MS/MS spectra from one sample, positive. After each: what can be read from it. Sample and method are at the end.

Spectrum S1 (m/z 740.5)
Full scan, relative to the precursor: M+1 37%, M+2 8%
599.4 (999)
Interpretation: Best ion formula, uncertain: C41H75NO8P+. A better scan would help confirm this. (p = 0.70). Retention 46.5 min. CE 35.

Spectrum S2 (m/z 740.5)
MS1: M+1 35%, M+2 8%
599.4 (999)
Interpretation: A weak lead: PE 34:1, C39H76NO8P, [M+Na]+. This ion alone may not settle the call. (p = 0.56). Retention 46.6 min. CE 35.

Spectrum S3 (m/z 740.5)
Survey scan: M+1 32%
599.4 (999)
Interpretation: A weak lead: PE 34:1, C39H76NO8P, [M+Na]+. This ion alone may not settle the call. (p = 0.52). Retention 46.7 min. CE 35.

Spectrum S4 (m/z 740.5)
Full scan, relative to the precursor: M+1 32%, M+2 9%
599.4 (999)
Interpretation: A weak lead: PE 34:1, C39H76NO8P, [M+Na]+. This ion alone may not settle the call. (p = 0.57). Retention 46.7 min. CE 35.

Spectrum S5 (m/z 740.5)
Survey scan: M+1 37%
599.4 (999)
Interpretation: A weak lead: PE 34:1, C39H76NO8P, [M+Na]+. This ion alone may not settle the call. (p = 0.61). Retention 46.7 min. CE 35.

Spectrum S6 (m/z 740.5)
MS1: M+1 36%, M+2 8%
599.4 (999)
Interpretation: A weak lead: PE 34:1, C39H76NO8P, [M+Na]+. This ion alone may not settle the call. (p = 0.61). Retention 46.7 min. CE 35.

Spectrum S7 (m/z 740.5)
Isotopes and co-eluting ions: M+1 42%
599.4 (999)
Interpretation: A weak lead: PE 34:1, C39H76NO8P, [M+Na]+. This ion alone may not settle the call. (p = 0.64). Retention 46.9 min. CE 35.

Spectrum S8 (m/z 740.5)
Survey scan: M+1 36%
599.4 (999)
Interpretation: Best ion formula, uncertain: C39H76NNaO8P+. This ion alone may not settle the call. Retention 47.0 min. CE 35.

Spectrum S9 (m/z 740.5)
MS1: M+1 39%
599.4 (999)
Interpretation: Best ion formula, uncertain: C39H76NNaO8P+. This ion alone may not settle the call. (p = 0.68). Retention 47.1 min. CE 35.

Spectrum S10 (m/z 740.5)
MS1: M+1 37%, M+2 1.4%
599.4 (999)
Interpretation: Best ion formula, uncertain: C39H76NNaO8P+. This ion alone may not settle the call. (p = 0.59). Retention 47.2 min. CE 35.

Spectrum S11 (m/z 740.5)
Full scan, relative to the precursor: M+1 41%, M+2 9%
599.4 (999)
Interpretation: Best ion formula, uncertain: C39H76NNaO8P+. This ion alone may not settle the call. Retention 47.2 min. CE 35.

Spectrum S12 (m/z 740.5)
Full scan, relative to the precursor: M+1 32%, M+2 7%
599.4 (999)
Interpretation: Best ion formula, uncertain: C41H75NO8P+. A better scan would help confirm this. (p = 0.70). Retention 48.7 min. CE 35.

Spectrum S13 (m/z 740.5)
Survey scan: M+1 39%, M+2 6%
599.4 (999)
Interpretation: Best ion formula, uncertain: C41H75NO8P+. A better scan would help confirm this. (p = 0.70). Retention 48.7 min. CE 35.

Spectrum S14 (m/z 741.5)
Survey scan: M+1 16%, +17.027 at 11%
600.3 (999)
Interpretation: Best ion formula, uncertain: C41H75NO8P+. What was isolated is the M+1 isotope of that ion. Retention 48.7 min. CE 35.

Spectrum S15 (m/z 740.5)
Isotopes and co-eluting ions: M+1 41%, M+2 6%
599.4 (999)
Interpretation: Best ion formula, uncertain: C41H75NO8P+. A better scan would help confirm this. Retention 48.7 min. CE 35.

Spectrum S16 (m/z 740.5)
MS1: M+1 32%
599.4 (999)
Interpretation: Best ion formula, uncertain: C41H75NO8P+. A better scan would help confirm this. Retention 48.8 min. CE 35.

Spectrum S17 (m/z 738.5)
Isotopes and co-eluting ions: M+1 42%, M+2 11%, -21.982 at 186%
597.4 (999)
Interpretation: Best ion formula, uncertain: C41H73NO8P+. A better scan would help confirm this. Retention 48.8 min. CE 35.

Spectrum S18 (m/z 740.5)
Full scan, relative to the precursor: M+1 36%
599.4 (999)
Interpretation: Best ion formula, uncertain: C41H75NO8P+. A better scan would help confirm this. (p = 0.70). Retention 48.8 min. CE 35.

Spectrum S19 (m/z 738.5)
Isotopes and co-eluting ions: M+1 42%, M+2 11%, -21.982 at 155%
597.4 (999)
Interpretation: Best ion formula, uncertain: C41H73NO8P+. A better scan would help confirm this. (p = 0.70). Retention 48.8 min. CE 35.

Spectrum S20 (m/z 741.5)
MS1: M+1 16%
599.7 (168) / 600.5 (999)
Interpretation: Best ion formula, uncertain: C41H75NO8P+. What was isolated is the M+1 isotope of that ion. (p = 0.66). Retention 48.8 min. CE 35.

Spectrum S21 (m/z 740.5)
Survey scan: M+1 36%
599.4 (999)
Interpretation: Best ion formula, uncertain: C41H75NO8P+. A better scan would help confirm this. (p = 0.70). Retention 48.8 min. CE 35.

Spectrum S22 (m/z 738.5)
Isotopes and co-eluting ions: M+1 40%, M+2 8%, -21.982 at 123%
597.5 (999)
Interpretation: Best ion formula, uncertain: C41H73NO8P+. A better scan would help confirm this. (p = 0.70). Retention 48.8 min. CE 35.

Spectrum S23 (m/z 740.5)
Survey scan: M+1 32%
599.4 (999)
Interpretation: Best ion formula, uncertain: C41H75NO8P+. A better scan would help confirm this. (p = 0.70). Retention 48.8 min. CE 35.

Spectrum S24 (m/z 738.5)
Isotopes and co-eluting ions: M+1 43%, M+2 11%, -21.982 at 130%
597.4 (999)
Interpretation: Best ion formula, uncertain: C41H73NO8P+. A better scan would help confirm this. (p = 0.70). Retention 48.9 min. CE 35.

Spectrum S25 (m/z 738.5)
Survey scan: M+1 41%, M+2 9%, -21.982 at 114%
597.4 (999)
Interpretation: Best ion formula, uncertain: C41H73NO8P+. A better scan would help confirm this. Retention 48.9 min. CE 35.

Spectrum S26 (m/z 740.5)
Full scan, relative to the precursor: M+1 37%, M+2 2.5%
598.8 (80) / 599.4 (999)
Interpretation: Best ion formula, uncertain: C41H75NO8P+. A better scan would help confirm this. (p = 0.70). Retention 48.9 min. CE 35.

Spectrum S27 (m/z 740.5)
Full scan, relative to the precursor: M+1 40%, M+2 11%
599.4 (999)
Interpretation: Best ion formula, uncertain: C41H75NO8P+. A better scan would help confirm this. (p = 0.70). Retention 48.9 min. CE 35.

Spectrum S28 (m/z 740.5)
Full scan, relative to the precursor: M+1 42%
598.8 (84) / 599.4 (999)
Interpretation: Best ion formula, uncertain: C41H75NO8P+. A better scan would help confirm this. Retention 48.9 min. CE 35.

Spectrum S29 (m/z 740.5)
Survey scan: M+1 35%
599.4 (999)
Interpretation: Best ion formula, uncertain: C41H75NO8P+. A better scan would help confirm this. Retention 49.0 min. CE 35.

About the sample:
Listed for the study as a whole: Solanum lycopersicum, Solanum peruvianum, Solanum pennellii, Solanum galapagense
Instrument: LTQ-FT (Thermo Fisher Scientific)
Sample: organism: Solanum pimpinellifolium; tissue: fruit; cultivar: LA1589
Title: Comparison of fruit metabolites among tomato varieties 2
Accession: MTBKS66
